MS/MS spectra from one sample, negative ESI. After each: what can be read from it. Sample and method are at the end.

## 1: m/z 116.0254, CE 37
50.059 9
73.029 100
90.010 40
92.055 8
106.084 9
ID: Ion formula C6H2N3-; adduct and structure open. A better scan would help confirm this. Much of the strong signal is not assigned to this ion. The spectrum may be mixed. Observed at 1227 s.

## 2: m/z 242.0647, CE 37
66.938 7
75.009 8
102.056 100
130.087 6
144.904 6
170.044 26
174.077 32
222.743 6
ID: No confident formula. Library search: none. Observed at 1237 s.

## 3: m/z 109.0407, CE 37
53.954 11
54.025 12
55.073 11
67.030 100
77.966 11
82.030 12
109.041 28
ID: Neutral losses: HCN to 82.030, C2H2O to 67.030. Tentative formulas, best first: C5H5N2O- 0.60. Top candidate: [M-H]- of C5H6N2O. Under C5H5N2O-: fragment formulas: 82.030 C4H4NO-, 67.030 C3H3N2-. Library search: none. Observed at 1181 s.

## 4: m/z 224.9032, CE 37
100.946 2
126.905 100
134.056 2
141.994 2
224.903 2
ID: Likely inorganic or metal-containing ion. Observed at 1212 s.

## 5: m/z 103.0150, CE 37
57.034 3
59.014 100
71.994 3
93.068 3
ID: Ion C2H3N2O3-, likely [M-H]- of C2H4N2O3; structure open. The spectrum may be mixed. Observed at 1233 s.

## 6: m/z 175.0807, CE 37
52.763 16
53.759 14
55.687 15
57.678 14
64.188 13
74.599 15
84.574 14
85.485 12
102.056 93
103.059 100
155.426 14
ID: Ion C8H15O2S-, likely [M-H]- of C8H16O2S; structure open. Much of the strong signal is not assigned to this ion. Observed at 1194 s.

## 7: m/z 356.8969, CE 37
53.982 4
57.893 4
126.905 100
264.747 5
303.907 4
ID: Likely inorganic or metal-containing ion. Observed at 1251 s.

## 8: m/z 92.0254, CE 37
64.007 1
65.014 100 C3HN2- loss of HCN
92.025 18 C4H2N3- (precursor)
ID: Ion C4H2N3-, likely [M-H]- of C4H3N3; structure open. Likely class: Organonitrogen compounds. Observed at 1218 s.
Chance of each structure for C4H3N3 [M-H]-: 29% 2-(aminomethylidene)propanedinitrile, N#CC(C#N)=CN | 5% 2-aminobut-2-enedinitrile, N#CC=C(N)C#N | 4% 1H-pyrazole-4-carbonitrile, N#Cc1cn[nH]c1 | 62% other

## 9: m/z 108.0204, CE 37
66.035 44
68.001 13 C2N2O-•
77.055 11
90.010 100 C4N3- loss of H2O
108.021 16 C4H2N3O- (precursor)
ID: Ion C4H2N3O-, likely [M-H]- of C4H3N3O; structure open. Observed at 1185 s.

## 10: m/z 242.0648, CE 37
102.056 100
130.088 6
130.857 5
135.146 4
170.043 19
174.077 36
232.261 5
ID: No confident formula. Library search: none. Observed at 1186 s.

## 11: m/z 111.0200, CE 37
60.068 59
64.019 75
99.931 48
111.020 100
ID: Ion formula C4H3N2O2-; adduct and structure open. Observed at 1226 s.

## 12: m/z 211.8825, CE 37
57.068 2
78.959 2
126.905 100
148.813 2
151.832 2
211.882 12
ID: Likely inorganic or metal-containing ion. Observed at 1253 s.

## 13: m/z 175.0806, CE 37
102.056 54
103.053 12
103.059 100 C5H11S- loss of C3H4O2
ID: Ion C8H15O2S-, likely [M-H]- of C8H16O2S; structure open. Observed at 1236 s.
Chance of each structure for C8H16O2S [M-H]-: 18% 3-(3-methylbutylsulfanyl)propanoic acid, CC(C)CCSCCC(=O)O | 15% 3-pentylsulfanylpropanoic acid, CCCCCSCCC(=O)O | 67% other

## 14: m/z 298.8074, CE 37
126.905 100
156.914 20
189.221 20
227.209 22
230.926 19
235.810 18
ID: Likely inorganic or metal-containing ion. Observed at 1257 s.

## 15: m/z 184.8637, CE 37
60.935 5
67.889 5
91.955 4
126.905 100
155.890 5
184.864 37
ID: Likely inorganic or metal-containing ion. Observed at 1251 s.

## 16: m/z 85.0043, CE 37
51.074 1
57.993 6 CNO2- loss of HCN
72.368 1
85.004 100 C2HN2O2- (precursor)
ID: Ion C2HN2O2-, likely [M-H]- of C2H2N2O2; structure open. Observed at 1190 s.

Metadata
Source: Mus musculus
MS platform: Thermo Q Exactive Plus Orbitrap
Treatment: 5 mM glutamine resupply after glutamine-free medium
Time: 60 min after glutamine
Genotype: GLS2 knockout
Material: primary hepatocytes
Sample: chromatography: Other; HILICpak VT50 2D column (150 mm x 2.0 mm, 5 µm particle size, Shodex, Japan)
Data set: GLS2KO vs WT mouse hepatocytes
Accession: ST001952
